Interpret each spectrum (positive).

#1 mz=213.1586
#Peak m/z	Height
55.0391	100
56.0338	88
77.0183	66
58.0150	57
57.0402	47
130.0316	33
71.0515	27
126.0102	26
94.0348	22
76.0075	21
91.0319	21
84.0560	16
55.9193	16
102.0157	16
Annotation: Ion formula probably C11H21N2O2+. A better scan would help confirm this. Much of the strong signal is not assigned to this ion. Elutes at 81 s.

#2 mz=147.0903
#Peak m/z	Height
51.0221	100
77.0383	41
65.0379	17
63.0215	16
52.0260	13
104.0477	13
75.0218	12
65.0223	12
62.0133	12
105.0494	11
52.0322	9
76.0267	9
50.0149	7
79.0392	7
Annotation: Tentatively Dimethylbenzimidazole, Cc1cc2nc[nH]c2cc1C (C9H10N2, [M+H]+). Confidence 0.51. Elutes at 59 s.
Peak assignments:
  51.0221 C4H3+
  63.0215 C5H3+
  65.0379 C5H5+
  77.0383 C6H5+
  104.0477 C7H6N+
Candidates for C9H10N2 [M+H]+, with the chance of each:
  51% Dimethylbenzimidazole, Cc1cc2nc[nH]c2cc1C
  6% 1,3-Dimethylpyrrolo[1,2-a]pyrazine, Cc1cn2cccc2c(C)n1
  5% 3,4-Dimethylpyrrolo[1,2-a]pyrazine, Cc1ncc2cccn2c1C
  38% none of these

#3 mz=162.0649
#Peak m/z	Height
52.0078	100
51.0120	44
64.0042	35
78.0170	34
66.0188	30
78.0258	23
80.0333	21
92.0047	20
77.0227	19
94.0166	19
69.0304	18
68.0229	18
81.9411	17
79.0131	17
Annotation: Composition C8H8N3O+; not identified further. A better scan would help confirm this. Much of the strong signal is not assigned to this ion. Elutes at 54 s.

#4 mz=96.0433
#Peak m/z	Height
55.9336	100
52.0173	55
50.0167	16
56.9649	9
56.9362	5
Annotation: Ion formula probably C5H6NO+. Much of the strong signal is not assigned to this ion. Elutes at 26 s.

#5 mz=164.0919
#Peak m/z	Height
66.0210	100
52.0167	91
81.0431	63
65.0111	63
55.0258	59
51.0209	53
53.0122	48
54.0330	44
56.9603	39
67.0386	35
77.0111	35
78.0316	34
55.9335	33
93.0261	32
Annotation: Composition C7H10N5+; not identified further. A better scan would help confirm this. Much of the strong signal is not assigned to this ion. Elutes at 44 s.

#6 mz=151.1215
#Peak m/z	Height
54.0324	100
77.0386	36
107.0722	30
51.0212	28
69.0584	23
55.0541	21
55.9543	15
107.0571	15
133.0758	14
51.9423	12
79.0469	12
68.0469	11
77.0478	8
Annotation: Likely formula C9H14N2 ([M+H]+, ion C9H15N2+). A better scan would help confirm this. Confidence 0.76. Elutes at 50 s.
Peak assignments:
  51.0212 C4H3+
  54.0324 C3H4N+
  55.0541 C4H7+
  77.0386 C6H5+

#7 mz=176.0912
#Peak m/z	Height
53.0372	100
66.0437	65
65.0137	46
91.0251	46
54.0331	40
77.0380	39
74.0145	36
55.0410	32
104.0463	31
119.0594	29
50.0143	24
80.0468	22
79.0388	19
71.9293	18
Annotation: Ion formula probably C8H10N5+. A better scan would help confirm this. Elutes at 43 s.

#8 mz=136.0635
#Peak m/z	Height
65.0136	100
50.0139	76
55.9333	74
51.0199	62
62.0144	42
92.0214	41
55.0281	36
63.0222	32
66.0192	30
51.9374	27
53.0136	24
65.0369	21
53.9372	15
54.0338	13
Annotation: Low-mass fragments fit 53.0136 C2HN2+. Elutes at 71 s.

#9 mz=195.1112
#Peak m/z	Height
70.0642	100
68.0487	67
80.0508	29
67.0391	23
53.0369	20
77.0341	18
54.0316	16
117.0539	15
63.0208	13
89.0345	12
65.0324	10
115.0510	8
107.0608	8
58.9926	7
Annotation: [M+H]+ of C10H14N2O2; a weak lead is O=C1C2CCCN2C(=O)C2CCCN12 or something close to it. Confidence 0.57. Elutes at 55 s.
Peak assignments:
  53.0369 C4H5+
  68.0487 C4H6N+
  70.0642 C4H8N+
  80.0508 C5H6N+
  89.0345 C2H5N2O2+
  107.0608 C6H7N2+
  115.0510 C4H7N2O2+
Candidates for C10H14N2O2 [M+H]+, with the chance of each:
  57% O=C1C2CCCN2C(=O)C2CCCN12
  4% C=CCC1NC(=O)C2CCCN2C1=O
  39% none of these

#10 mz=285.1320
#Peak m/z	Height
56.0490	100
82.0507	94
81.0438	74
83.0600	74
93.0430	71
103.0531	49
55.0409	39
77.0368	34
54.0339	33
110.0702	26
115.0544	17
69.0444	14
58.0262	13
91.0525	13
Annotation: Low-mass fragments fit 115.0544 C9H7+, 69.0444 C3H5N2+, 56.0490 C3H6N+, 54.0339 C3H4N+. Candidate ion formulas, none certain: C15H17N4O2+ (score 0.14, explains 100%). Elutes at 44 s.

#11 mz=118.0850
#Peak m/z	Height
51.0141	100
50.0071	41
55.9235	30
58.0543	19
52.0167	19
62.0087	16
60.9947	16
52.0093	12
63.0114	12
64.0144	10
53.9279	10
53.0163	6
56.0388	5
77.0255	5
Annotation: Composition C5H12NO2+; not identified further. A better scan would help confirm this. Much of the strong signal is not assigned to this ion. Elutes at 60 s.

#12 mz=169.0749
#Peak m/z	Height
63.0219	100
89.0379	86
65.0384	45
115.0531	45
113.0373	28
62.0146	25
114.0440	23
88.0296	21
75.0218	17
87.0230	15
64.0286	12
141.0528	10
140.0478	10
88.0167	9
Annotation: Tentatively Norharman, c1ccc2c(c1)[nH]c1cnccc12 (C11H8N2, [M+H]+). Confidence 0.53. Elutes at 66 s.
Peak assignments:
  63.0219 C5H3+
  65.0384 C5H5+
  89.0379 C7H5+
  113.0373 C9H5+
  115.0531 C9H7+
  140.0478 C10H6N+
Candidates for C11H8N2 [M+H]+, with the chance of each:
  53% Norharman, c1ccc2c(c1)[nH]c1cnccc12
  4% C1=Cc2c[nH]c3cccc(c23)C=N1
  43% none of these

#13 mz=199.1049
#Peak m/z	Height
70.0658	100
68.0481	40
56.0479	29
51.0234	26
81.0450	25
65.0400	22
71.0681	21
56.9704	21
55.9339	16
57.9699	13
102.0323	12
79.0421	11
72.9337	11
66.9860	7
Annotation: Ion formula probably C9H15N2O3+. A better scan would help confirm this. Confidence 0.69. Elutes at 35 s.
Peak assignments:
  51.0234 C4H3+
  56.0479 C3H6N+
  65.0400 C5H5+
  68.0481 C4H6N+
  70.0658 C4H8N+
  81.0450 C4H5N2+
  102.0323 C7H4N+

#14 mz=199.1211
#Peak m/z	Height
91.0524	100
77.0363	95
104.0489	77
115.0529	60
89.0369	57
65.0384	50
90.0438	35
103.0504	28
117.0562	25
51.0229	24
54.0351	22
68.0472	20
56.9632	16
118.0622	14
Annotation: Likely formula C13H14N2 ([M+H]+, ion C13H15N2+). Confidence 0.80. Elutes at 75 s.
Peak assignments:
  51.0229 C4H3+
  54.0351 C3H4N+
  65.0384 C5H5+
  89.0369 C7H5+
  91.0524 C7H7+
  104.0489 C7H6N+
  115.0529 C9H7+

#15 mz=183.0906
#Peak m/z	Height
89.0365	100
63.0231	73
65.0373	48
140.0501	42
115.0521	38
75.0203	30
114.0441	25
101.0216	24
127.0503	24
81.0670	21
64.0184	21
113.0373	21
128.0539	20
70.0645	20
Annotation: Composition C12H11N2+; not identified further. A better scan would help confirm this. Much of the strong signal is not assigned to this ion. Elutes at 73 s.

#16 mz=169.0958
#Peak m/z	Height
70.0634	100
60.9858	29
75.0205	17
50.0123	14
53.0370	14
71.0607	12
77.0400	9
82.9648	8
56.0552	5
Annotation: Ion formula probably C8H13N2O2+. Confidence 0.62. Elutes at 42 s.
Peak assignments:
  53.0370 C4H5+
  70.0634 C4H8N+
  71.0607 C3H7N2+

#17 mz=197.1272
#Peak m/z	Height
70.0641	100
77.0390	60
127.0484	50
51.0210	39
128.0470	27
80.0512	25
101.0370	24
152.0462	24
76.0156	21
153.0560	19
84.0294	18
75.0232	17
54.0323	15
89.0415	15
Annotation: Likely formula C10H16N2O2 ([M+H]+, ion C10H17N2O2+). A better scan would help confirm this. Confidence 0.77. Elutes at 65 s.
Peak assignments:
  54.0323 C3H4N+
  70.0641 C4H8N+
  77.0390 C6H5+
  101.0370 C8H5+
  127.0484 C5H7N2O2+

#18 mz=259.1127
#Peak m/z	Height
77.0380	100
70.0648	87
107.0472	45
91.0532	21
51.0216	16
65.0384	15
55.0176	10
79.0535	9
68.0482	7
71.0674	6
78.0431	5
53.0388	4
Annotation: Low-mass fragments fit 70.0648 C4H8N+, 55.0176 C3H3O+. Commonly read as 70.0648 (proline immonium), though other structures fit. Candidate ion formulas, none certain: C7H19N2O8+ (score 0.27, explains 92%). Elutes at 62 s.

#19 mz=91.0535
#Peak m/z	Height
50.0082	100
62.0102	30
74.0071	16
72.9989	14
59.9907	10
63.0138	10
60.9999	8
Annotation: Composition C7H7+; not identified further. A better scan would help confirm this. Much of the strong signal is not assigned to this ion. Elutes at 70 s.

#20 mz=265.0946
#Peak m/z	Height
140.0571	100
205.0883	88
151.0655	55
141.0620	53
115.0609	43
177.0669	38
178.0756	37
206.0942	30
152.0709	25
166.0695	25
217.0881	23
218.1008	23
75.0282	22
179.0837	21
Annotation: Ion formula probably C16H13N2O2+. A better scan would help confirm this. Elutes at 79 s.

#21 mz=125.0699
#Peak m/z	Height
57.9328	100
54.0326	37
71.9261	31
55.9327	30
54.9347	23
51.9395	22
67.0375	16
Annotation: Ion formula probably C6H9N2O+. A better scan would help confirm this. Much of the strong signal is not assigned to this ion. Elutes at 48 s.

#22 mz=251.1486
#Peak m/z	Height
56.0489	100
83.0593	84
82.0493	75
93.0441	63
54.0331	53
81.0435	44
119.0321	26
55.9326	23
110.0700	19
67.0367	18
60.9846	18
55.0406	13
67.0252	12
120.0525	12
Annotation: Low-mass fragments fit 56.0489 C3H6N+, 54.0331 C3H4N+. Elutes at 33 s.

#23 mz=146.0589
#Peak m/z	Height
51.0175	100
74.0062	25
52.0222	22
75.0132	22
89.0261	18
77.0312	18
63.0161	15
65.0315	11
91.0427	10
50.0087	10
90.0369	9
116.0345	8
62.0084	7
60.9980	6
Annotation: Composition C9H8NO+; not identified further. Much of the strong signal is not assigned to this ion. Elutes at 67 s.

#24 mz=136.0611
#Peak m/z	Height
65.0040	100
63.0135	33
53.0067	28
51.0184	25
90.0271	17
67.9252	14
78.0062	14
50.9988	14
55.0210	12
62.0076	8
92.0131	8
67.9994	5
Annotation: Ion formula probably C5H6N5+. A better scan would help confirm this. Much of the strong signal is not assigned to this ion. Elutes at 71 s.

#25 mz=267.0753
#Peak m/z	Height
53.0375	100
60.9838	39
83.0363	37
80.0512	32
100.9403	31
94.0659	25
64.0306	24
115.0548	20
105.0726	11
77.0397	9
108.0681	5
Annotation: Tentatively 4-hydroxy-3-(pyridin-3-yliminomethyl)chromen-2-one, O=c1oc2ccccc2c(O)c1C=Nc1cccnc1 (C15H10N2O3, [M+H]+). A better scan would help confirm this. Confidence 0.60. Elutes at 37 s.
Peak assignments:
  53.0375 C4H5+
  77.0397 C6H5+
  115.0548 C9H7+
Candidates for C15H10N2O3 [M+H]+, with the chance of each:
  60% 4-hydroxy-3-(pyridin-3-yliminomethyl)chromen-2-one, O=c1oc2ccccc2c(O)c1C=Nc1cccnc1
  40% none of these

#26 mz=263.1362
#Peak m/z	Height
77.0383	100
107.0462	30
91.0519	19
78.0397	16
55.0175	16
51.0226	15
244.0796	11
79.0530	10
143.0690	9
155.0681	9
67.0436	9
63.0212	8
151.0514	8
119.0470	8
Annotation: Likely formula C14H18N2O3 ([M+H]+, ion C14H19N2O3+). A better scan would help confirm this. Confidence 0.86. Elutes at 65 s.
Peak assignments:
  51.0226 C4H3+
  55.0175 C3H3O+
  63.0212 C5H3+
  77.0383 C6H5+
  79.0530 C6H7+
  107.0462 C2H7N2O3+
  143.0690 C7H11O3+
Candidates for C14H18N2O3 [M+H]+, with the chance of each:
  42% Cc1cc2ncn(C3CC(O)C(CO)O3)c2cc1C
  5% Cc1cc2ncn(C3OC(CO)CC3O)c2cc1C
  53% none of these

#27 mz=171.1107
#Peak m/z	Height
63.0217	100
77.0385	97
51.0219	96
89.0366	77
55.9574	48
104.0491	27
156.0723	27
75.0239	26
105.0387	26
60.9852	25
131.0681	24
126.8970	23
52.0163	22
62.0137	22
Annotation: Likely formula C8H14N2O2 ([M+H]+, ion C8H15N2O2+). A better scan would help confirm this. Confidence 0.82. Elutes at 57 s.
Peak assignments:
  51.0219 C4H3+
  63.0217 C5H3+
  77.0385 C6H5+
  104.0491 C7H6N+

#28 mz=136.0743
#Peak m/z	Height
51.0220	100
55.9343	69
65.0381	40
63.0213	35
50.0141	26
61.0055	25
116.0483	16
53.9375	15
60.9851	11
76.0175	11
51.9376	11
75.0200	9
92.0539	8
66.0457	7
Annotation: Ion formula probably C8H10NO+. Confidence 0.83. Elutes at 62 s.
Peak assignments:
  51.0220 C4H3+
  63.0213 C5H3+
  65.0381 C5H5+

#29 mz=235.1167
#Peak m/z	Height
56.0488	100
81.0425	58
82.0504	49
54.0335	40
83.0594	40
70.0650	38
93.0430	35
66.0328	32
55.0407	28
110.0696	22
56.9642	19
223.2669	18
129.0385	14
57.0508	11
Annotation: [M+H]+ of C11H14N4O2; a weak lead is Cyclo(his-pro), O=C1C(Cc2cnc[nH]2)N=C(O)C2CCCN12 or something close to it. Likely class: Carboxylic acids and derivatives. Confidence 0.67. Elutes at 32 s.
Peak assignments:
  54.0335 C3H4N+
  56.0488 C3H6N+
  66.0328 C4H4N+
  70.0650 C4H8N+
  83.0594 C4H7N2+
  93.0430 C5H5N2+
  110.0696 C5H8N3+
Candidates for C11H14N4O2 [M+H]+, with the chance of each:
  35% Cyclo(his-pro), O=C1C(Cc2cnc[nH]2)N=C(O)C2CCCN12
  65% none of these

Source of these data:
Species: Antarctic bacteria
Instrument: Agilent QTOF
This injection: medium: YES
Study: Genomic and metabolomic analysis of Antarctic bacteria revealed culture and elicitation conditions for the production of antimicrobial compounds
Keywords: Metabolome, Antarctic, Bacteria
